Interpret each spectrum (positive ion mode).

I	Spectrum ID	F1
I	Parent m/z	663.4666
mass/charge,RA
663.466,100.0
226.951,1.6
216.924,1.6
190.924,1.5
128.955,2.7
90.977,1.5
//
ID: Best ion formula, uncertain: C33H68NaO11+. This ion alone may not settle the call. It comes off at 464 s.

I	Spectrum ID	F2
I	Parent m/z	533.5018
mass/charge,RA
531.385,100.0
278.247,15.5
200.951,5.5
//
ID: Best ion formula, uncertain: C32H66N2NaO2+. Some main peaks are unassigned, so the spectrum may be mixed. It comes off at 468 s.

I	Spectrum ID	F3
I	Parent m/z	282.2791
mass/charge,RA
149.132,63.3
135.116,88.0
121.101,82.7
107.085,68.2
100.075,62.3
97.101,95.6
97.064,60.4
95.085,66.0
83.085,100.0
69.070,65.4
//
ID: A weak lead: FA 18:1 amide, C18H35NO, [M+H]+. It comes off at 476 s.
Peak formulas, by exact mass: 69.070 = C5H9+; 83.085 = C6H11+; 95.085 = C7H11+; 97.064 = C6H9O+; 97.101 = C7H13+; 100.075 = C5H10NO+; 107.085 = C8H11+; 121.101 = C9H13+; 135.116 = C10H15+; 149.132 = C11H17+

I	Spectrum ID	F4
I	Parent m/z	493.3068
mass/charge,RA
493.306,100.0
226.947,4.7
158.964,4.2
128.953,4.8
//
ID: Best ion formula, uncertain: C30H41N2O4+. This scan alone may not settle the call. It comes off at 479 s.

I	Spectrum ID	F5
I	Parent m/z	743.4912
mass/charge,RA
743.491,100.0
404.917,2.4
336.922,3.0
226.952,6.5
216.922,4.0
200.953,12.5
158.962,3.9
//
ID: The ion is C38H72NaO12+. This ion alone may not settle the call. It comes off at 486 s.

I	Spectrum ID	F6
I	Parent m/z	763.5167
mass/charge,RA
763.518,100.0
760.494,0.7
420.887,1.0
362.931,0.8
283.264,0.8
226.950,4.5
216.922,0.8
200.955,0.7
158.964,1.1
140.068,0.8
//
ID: Best ion formula, uncertain: C38H76NaO13+. This scan alone may not settle the call. It comes off at 492 s.

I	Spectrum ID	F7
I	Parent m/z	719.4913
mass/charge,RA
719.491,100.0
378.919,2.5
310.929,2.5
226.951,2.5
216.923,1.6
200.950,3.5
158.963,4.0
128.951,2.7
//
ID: Best ion formula, uncertain: C36H72NaO12+. This ion alone may not settle the call. It comes off at 494 s.

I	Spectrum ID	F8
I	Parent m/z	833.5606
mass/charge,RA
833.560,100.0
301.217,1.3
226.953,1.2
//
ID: [M+Na]+ of C42H82O14; a weak lead is CCCCCCCCC=CCCCCCCCC(=O)OCCOCCOCCOCCOCCOCCOCCOCCOCCOCCOCCOCCO or something close to it. This ion alone may not settle the call. It comes off at 498 s.
Peak formulas, by exact mass: 301.217 = C20H29O2+; 833.560 = C42H82NaO14+ precursor

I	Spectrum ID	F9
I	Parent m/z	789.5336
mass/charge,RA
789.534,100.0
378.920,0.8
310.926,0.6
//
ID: Best ion formula, uncertain: C40H78NaO13+. This ion alone may not settle the call. It comes off at 499 s.

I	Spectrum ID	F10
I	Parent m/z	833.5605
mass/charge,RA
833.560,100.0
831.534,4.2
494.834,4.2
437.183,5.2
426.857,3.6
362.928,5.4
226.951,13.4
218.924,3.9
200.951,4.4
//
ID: Best ion formula, uncertain: C42H82NaO14+. This ion alone may not settle the call. It comes off at 499 s.

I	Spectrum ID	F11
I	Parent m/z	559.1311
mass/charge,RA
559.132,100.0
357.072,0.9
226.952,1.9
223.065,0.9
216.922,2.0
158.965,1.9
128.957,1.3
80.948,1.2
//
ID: Reads as siloxane background ion. This scan alone may not settle the call. It comes off at 500 s.

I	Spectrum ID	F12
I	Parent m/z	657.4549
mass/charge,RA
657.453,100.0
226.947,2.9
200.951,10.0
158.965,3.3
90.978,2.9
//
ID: The ion is C34H66NaO10+. This ion alone may not settle the call. It comes off at 504 s.

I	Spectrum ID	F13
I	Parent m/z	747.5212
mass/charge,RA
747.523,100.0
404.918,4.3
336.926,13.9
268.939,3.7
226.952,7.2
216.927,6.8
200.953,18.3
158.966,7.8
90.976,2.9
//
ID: Best ion formula, uncertain: C38H76NaO12+. This scan alone may not settle the call. It comes off at 529 s.

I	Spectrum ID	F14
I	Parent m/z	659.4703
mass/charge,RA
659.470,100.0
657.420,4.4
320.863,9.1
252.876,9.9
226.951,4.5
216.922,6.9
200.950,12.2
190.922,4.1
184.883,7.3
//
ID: Best ion formula, uncertain: C34H68NaO10+. This ion alone may not settle the call. It comes off at 532 s.

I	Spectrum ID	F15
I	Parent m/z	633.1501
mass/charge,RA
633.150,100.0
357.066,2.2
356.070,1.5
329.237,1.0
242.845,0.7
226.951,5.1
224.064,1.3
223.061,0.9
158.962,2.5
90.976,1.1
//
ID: Best ion formula, uncertain: C33H31Cl2N4O3S+. This scan alone may not settle the call. It comes off at 533 s.
Chance of each structure for C33H30Cl2N4O3S [M+H]+: Cc1cc(C)c(C2C(C#N)=C(N)N(c3ccc(Cl)c([N+](=O)[O-])c3)C3=C2C(=O)CC(C)(C)C3)cc1CSc1ccc(Cl)cc1: 0.07; Cc1cc(CSc2ccc(Cl)cc2)c(C)c(C2C(C#N)=C(N)N(c3cc([N+](=O)[O-])ccc3Cl)C3=C2C(=O)CC(C)(C)C3)c1: 0.04; Cc1cc(C)c(C2C(C#N)=C(N)N(c3cc([N+](=O)[O-])ccc3Cl)C3=C2C(=O)CC(C)(C)C3)cc1CSc1ccc(Cl)cc1: 0.03; Cc1cc(C)c(C2C(C#N)=C(N)N(c3ccc(Cl)cc3[N+](=O)[O-])C3=C2C(=O)CC(C)(C)C3)cc1CSc1ccc(Cl)cc1: 0.03; none of these: 0.83
Peak formulas, by exact mass: 223.061 = C12H7N4O+; 224.064 = C15H12S+•; 633.150 = C33H31Cl2N4O3S+ precursor

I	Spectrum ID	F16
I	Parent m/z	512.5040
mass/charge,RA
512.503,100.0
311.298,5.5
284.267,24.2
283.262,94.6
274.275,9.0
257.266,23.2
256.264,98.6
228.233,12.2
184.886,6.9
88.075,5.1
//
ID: The ion is C32H66NO3+. This scan alone may not settle the call. It comes off at 545 s.

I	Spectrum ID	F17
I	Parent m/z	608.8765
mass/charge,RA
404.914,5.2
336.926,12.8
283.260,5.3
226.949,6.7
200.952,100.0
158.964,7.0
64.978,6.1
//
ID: Reads as inorganic or metal-containing ion. It comes off at 562 s.

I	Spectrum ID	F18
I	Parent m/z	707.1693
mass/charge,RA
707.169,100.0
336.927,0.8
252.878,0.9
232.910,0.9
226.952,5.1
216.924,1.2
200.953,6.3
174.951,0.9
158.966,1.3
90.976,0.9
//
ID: Reads as siloxane background ion. This scan alone may not settle the call. It comes off at 562 s.

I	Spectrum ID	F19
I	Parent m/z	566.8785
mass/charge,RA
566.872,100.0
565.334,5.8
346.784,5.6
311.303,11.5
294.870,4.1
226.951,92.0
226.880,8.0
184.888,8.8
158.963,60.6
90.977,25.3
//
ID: Reads as inorganic or metal-containing ion. It comes off at 566 s.

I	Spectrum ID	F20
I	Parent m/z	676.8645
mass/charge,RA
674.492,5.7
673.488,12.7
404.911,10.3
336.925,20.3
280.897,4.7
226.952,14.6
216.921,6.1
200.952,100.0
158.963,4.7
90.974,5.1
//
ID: Reads as inorganic or metal-containing ion. It comes off at 567 s.

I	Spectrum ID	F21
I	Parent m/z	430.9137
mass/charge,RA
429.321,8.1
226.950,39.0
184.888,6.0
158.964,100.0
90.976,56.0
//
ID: Probably not a sample metabolite as such: salt cluster ion, C6H6O12Na7+. It comes off at 571 s.

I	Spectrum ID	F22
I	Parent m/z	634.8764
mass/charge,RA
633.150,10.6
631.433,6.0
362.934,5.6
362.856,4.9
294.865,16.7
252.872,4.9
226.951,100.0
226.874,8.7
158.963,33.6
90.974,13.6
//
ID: Reads as inorganic or metal-containing ion. It comes off at 574 s.

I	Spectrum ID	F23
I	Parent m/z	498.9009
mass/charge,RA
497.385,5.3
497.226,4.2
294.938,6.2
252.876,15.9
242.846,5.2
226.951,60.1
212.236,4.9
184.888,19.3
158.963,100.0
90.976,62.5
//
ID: Probably not a sample metabolite as such: salt cluster ion, C7H3O10F6Na6+. It comes off at 576 s.

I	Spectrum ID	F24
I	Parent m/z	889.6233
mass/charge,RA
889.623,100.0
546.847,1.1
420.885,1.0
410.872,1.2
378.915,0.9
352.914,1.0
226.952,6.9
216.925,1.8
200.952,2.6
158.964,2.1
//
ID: Best ion formula, uncertain: C46H90NaO14+. This scan alone may not settle the call. It comes off at 577 s.

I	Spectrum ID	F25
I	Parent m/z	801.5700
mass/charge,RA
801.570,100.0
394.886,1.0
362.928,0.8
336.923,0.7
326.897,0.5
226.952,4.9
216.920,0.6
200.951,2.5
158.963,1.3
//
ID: Best ion formula, uncertain: C42H82NaO12+. This ion alone may not settle the call. It comes off at 582 s.

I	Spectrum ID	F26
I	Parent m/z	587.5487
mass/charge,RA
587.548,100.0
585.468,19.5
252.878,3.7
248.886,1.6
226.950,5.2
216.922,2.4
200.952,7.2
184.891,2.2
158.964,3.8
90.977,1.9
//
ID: Reads as inorganic or metal-containing ion. It comes off at 582 s.

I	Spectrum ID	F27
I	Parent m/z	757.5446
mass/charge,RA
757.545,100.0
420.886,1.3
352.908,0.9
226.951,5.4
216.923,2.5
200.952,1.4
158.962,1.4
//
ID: Best ion formula, uncertain: C40H78NaO11+. This ion alone may not settle the call. It comes off at 584 s.

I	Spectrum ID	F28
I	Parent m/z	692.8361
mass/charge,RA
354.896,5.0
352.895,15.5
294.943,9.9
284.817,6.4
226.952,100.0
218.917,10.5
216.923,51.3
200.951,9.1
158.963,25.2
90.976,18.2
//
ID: Reads as inorganic or metal-containing ion. It comes off at 584 s.

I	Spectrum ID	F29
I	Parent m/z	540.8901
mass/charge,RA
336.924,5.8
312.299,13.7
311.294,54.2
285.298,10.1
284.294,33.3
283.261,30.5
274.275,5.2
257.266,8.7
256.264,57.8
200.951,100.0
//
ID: Reads as inorganic or metal-containing ion. This scan alone may not settle the call. It comes off at 588 s.

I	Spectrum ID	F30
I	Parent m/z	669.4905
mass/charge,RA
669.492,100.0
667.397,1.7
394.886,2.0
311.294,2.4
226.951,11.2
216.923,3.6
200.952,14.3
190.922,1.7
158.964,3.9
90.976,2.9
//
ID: Best ion formula, uncertain: C36H70NaO9+. This ion alone may not settle the call. It comes off at 590 s.

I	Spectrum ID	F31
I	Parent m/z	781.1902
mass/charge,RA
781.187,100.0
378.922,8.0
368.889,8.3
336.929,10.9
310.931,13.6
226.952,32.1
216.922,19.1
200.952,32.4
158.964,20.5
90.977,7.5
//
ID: Reads as siloxane background ion. This scan alone may not settle the call. It comes off at 590 s.

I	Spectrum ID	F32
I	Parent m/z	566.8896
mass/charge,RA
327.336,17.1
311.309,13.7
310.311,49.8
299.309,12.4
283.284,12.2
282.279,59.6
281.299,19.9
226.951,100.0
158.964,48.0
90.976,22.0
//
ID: Probably not a sample metabolite as such: salt cluster ion, C8O8F12Na5+. It comes off at 591 s.

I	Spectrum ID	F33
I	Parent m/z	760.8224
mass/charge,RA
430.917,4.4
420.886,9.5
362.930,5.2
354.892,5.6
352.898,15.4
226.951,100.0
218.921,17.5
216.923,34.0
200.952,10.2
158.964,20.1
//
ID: Probably not a sample metabolite as such: salt cluster ion, C10H10O20ClNa12+. It comes off at 596 s.

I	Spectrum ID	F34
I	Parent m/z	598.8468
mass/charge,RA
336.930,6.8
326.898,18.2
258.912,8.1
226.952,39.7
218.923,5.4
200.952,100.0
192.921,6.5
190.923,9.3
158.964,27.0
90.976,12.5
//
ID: Reads as inorganic or metal-containing ion. It comes off at 597 s.

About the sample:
Source given for the study: Marine Sediment
Mass spectrometer: impact
Method: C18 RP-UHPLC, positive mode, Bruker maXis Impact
Extract: 50% methanol
Material: marine reef sediment
Title: SEED Sediment Samples Dec 2018
MassIVE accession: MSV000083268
